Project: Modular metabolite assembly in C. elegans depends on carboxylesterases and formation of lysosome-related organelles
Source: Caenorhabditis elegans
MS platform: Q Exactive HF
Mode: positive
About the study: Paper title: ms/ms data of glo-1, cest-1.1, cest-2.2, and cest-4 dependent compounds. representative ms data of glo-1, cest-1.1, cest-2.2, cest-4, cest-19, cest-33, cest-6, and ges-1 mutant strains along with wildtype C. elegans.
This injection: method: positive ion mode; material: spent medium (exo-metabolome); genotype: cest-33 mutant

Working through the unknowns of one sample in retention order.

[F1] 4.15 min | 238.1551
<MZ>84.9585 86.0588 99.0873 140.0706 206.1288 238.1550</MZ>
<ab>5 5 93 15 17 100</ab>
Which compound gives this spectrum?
Ion formula probably C12H20N3O2+. This ion alone may not settle the call.

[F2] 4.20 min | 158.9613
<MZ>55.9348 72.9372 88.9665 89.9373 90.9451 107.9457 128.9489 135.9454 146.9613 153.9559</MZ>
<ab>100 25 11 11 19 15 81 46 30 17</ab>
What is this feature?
Likely inorganic or metal-containing ion. Confidence 0.80.

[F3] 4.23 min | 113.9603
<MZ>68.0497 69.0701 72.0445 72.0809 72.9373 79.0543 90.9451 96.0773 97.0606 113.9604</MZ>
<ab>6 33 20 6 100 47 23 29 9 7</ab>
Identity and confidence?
Not annotated.

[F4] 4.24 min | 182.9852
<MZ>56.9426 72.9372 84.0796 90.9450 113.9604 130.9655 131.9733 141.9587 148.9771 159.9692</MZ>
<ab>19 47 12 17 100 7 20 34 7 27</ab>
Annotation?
Likely inorganic or metal-containing ion. Confidence 0.80.

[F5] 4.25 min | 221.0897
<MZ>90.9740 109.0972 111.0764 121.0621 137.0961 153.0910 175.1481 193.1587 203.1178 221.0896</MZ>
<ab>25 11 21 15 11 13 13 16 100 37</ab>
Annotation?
Ion formula probably C9H14N2NaO3+. This ion alone may not settle the call.

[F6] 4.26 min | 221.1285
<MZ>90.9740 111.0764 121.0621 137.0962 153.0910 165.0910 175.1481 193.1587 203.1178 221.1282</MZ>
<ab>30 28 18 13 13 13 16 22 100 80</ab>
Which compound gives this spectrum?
Likely formula C12H16N2O2 ([M+H]+, ion C12H17N2O2+). Confidence 0.78.
Peaks:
- m/z 221.1282 C12H17N2O2+ precursor
- m/z 203.1178 C12H15N2O+ (loss of H2O)
- m/z 165.0910 C10H13O2+ (loss of C2H4N2)
- m/z 153.0910 C9H13O2+ (loss of C3H4N2)
- m/z 137.0962 C9H13O+ (loss of C3H4N2O)

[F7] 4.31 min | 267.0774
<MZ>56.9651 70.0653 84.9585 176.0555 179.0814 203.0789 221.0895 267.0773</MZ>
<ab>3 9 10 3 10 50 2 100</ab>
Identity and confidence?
Tentatively Cyclo(L-Pro-OMet), C[S+]([O-])CCC1NC(=O)C2CCCN2C1=O or a related isomer (C10H16N2O3S, [M+Na]+). Likely class: Carboxylic acids and derivatives. This ion alone may not settle the call. Confidence 0.53.
Peaks:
- m/z 267.0773 C10H16N2NaO3S+ precursor
- m/z 221.0895 C9H14N2NaO3+ (loss of CH2S)
- m/z 203.0789 C9H12N2NaO2+ (loss of CH4OS)
- m/z 179.0814 C9H11N2O2+ (loss of CH5NaOS)
- m/z 70.0653 C4H8N+

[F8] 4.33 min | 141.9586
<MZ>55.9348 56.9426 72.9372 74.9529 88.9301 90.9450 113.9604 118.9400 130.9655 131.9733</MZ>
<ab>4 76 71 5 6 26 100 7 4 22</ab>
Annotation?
Likely inorganic or metal-containing ion. Confidence 0.80.
